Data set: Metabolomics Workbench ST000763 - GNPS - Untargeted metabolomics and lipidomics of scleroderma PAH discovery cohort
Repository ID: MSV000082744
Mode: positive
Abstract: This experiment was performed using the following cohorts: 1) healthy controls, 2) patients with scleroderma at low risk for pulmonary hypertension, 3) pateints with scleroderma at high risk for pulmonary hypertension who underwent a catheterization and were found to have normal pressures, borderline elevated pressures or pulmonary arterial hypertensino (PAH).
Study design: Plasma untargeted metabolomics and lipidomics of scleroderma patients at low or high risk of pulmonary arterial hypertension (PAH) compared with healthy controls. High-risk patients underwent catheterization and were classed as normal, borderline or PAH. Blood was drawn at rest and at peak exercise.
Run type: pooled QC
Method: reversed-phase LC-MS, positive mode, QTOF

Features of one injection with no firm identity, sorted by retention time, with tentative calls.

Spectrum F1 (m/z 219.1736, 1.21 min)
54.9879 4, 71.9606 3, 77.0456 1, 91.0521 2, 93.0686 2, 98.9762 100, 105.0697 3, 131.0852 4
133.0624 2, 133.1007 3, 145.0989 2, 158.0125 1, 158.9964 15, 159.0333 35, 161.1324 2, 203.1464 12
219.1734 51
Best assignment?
Best ion formula, uncertain: C15H23O+. May be an in-source fragment. Some main peaks are unassigned, so the spectrum may be mixed.

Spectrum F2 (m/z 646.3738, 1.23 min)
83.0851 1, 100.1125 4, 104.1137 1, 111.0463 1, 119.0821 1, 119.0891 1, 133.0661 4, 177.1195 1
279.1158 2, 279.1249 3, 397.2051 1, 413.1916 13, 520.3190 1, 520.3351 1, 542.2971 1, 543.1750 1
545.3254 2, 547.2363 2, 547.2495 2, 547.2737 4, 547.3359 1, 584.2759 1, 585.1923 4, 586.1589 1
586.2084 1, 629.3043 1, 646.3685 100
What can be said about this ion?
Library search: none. No formula scored well. Fragments with one fitting formula: 100.1125 C6H14N+, 83.0851 C6H11+.

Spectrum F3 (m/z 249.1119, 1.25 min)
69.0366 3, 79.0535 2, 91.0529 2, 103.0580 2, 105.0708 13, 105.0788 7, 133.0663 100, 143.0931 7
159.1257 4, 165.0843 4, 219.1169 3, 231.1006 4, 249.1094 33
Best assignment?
Best ion formula, uncertain: C14H17O4+. This scan alone may not settle the call.

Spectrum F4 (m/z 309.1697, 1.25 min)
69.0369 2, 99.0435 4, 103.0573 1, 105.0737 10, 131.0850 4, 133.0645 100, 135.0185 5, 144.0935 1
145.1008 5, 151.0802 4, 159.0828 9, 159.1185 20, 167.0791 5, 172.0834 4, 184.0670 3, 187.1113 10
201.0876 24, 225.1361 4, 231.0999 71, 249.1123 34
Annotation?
Best ion formula, uncertain: C17H25O5+. This scan alone may not settle the call.
Peak assignments: m/z 133.0645 C9H9O+ (loss of C8H16O4); m/z 145.1008 C11H13+ (loss of C6H12O5); m/z 187.1113 C13H15O+ (loss of C4H10O4); m/z 249.1123 C14H17O4+ (loss of C3H8O)

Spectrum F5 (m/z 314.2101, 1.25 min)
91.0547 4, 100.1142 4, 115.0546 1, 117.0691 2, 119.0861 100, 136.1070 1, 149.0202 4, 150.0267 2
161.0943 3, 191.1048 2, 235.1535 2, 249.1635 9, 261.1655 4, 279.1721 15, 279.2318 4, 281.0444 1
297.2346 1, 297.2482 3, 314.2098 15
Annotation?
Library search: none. Candidate ion formulas, none certain: C20H28NO2+ (score 0.82, explains 49%). Top candidate: [M+H]+ of C20H27NO2. Under C20H28NO2+: fragment formulas: 261.1655 C20H21+, 249.1635 C19H21+, 119.0861 C9H11+.

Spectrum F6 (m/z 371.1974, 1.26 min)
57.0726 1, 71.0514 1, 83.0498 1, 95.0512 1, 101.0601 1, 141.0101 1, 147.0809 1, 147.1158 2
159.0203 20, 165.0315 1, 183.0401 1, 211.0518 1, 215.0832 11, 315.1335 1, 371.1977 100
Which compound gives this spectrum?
Likely metal adduct ion.

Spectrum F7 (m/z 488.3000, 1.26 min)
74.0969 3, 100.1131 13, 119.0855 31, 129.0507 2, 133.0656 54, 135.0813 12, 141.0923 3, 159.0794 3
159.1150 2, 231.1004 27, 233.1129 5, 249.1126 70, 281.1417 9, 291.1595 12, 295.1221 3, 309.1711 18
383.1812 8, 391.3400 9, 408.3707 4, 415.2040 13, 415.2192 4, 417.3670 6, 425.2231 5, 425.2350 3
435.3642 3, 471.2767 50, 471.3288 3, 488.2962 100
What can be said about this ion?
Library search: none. No formula scored well. Losses from the precursor: NH3 to 471.2767. Fragments with one fitting formula: 135.0813 C9H11O+, 119.0855 C9H11+, 100.1131 C6H14N+.

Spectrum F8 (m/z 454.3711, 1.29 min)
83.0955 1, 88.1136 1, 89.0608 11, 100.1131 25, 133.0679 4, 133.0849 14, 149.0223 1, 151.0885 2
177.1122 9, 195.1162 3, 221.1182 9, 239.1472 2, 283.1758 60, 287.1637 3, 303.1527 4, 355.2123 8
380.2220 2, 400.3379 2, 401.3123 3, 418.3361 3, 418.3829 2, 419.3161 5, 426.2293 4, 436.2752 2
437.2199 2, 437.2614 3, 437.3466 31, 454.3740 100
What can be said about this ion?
Best ion formula, uncertain: C23H52NO7+.
Peak assignments: m/z 89.0608 C4H9O2+; m/z 177.1122 C8H17O4+; m/z 283.1758 C12H27O7+ (loss of C11H25N); m/z 437.3466 C23H49O7+ (loss of NH3); m/z 454.3740 precursor

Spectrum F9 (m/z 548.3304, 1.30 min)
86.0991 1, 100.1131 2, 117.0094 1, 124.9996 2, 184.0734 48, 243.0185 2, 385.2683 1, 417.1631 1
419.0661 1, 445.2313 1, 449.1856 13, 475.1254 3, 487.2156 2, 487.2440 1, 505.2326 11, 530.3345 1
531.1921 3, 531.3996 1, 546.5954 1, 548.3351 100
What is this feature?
Best ion formula, uncertain: C27H51NO8P+.
Peak assignments: m/z 100.1131 C6H14N+; m/z 184.0734 C5H15NO4P+; m/z 548.3351 precursor

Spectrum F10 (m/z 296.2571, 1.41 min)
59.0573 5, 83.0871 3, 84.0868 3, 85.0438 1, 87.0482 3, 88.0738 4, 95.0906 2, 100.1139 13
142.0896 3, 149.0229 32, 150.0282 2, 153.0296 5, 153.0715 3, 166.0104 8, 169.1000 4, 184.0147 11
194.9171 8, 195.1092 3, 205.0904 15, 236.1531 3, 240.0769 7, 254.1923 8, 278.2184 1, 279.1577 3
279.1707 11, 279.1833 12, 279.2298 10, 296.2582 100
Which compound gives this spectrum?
Best ion formula, uncertain: C18H34NO2+.

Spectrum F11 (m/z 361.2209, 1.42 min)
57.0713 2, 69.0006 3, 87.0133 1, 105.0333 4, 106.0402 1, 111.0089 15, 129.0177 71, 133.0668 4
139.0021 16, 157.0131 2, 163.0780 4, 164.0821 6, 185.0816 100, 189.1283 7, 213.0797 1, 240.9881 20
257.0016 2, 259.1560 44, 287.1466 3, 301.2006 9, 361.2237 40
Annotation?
Likely Tributyl citrate, CCCCOC(=O)CC(O)(CC(=O)OCCCC)C(=O)OCCCC (C18H32O7, [M+H]+). Likely class: Carboxylic acids and derivatives.
Peak assignments: m/z 105.0333 C7H5O+; m/z 111.0089 C5H3O3+; m/z 129.0177 C5H5O4+; m/z 185.0816 C9H13O4+ (loss of C9H20O3); m/z 189.1283 C13H17O+ (loss of C5H16O6); m/z 259.1560 C13H23O5+ (loss of C5H10O2); m/z 301.2006 C16H29O5+ (loss of C2H4O2); m/z 361.2237 precursor
Structure candidates for C18H32O7 [M+H]+, most likely first: Tributyl citrate, CCCCOC(=O)CC(O)(CC(=O)OCCCC)C(=O)OCCCC, p=0.88; none of these, p=0.12

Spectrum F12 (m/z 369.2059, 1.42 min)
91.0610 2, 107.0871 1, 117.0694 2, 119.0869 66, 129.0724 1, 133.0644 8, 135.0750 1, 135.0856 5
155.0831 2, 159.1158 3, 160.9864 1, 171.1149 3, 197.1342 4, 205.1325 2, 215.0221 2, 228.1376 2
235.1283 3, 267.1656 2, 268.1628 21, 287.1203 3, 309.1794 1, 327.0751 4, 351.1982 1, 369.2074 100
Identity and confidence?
Best ion formula, uncertain: C23H29O4+. This scan alone may not settle the call.

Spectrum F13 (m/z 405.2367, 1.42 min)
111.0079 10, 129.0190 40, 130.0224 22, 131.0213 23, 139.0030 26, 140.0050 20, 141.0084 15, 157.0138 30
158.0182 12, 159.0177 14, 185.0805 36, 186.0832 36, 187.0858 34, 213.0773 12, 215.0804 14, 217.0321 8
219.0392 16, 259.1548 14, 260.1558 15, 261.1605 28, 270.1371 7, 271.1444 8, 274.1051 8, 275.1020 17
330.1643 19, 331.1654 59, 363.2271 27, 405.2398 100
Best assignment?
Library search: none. No formula scored well. Losses from the precursor: C2H2O to 363.2271. Fragments with one fitting formula: 129.0190 C5H5O4+, 111.0079 C5H3O3+.

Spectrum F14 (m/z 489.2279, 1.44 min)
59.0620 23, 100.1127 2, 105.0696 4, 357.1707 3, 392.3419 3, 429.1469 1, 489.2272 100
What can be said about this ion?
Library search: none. No formula scored well. Fragments with one fitting formula: 105.0696 C8H9+, 100.1127 C6H14N+.

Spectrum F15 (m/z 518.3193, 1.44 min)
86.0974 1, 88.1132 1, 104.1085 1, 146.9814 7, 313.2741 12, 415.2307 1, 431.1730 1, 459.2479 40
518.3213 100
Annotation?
Tentatively the lipid LPC 16:0 (C24H50NO7P, [M+Na]+).
Peak assignments: m/z 146.9814 C2H5NaO4P+; m/z 313.2741 C19H37O3+; m/z 459.2479 C21H41NaO7P+ (loss of C3H9N); m/z 518.3213 precursor

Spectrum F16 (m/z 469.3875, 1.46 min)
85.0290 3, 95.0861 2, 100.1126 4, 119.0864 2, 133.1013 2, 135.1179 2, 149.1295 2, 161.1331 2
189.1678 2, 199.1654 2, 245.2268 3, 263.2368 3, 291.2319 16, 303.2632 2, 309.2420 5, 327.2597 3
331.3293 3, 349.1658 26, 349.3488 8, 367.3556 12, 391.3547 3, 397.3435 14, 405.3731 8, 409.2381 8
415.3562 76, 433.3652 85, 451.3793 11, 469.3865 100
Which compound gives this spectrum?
Best ion formula, uncertain: C28H53O5+. This scan alone may not settle the call.

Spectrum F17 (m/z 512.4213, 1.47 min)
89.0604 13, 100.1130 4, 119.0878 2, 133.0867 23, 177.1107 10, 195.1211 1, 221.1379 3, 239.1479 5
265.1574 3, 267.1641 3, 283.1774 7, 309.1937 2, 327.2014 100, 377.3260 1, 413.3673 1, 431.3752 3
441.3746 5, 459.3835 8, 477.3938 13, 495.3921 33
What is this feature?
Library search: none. No formula scored well. Fragments with one fitting formula: 133.0867 C6H13O3+, 89.0604 C4H9O2+. Often a marker: 133.0867 (polyethylene glycol unit); isomers are possible.

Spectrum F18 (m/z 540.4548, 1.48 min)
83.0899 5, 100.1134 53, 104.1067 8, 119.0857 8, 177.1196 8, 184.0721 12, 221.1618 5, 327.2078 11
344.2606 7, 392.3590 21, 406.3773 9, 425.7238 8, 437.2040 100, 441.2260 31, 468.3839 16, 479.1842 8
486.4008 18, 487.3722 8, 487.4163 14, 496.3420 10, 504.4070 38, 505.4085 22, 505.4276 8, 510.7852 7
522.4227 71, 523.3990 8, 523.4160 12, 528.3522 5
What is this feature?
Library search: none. No formula scored well. Fragments with one fitting formula: 119.0857 C9H11+, 104.1067 C5H14NO+.

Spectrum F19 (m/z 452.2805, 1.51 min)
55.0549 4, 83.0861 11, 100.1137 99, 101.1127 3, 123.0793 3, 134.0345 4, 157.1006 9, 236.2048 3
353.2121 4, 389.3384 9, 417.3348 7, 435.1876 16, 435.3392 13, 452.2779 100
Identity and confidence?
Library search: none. No formula scored well. Fragments with one fitting formula: 157.1006 C12H13+, 83.0861 C6H11+.
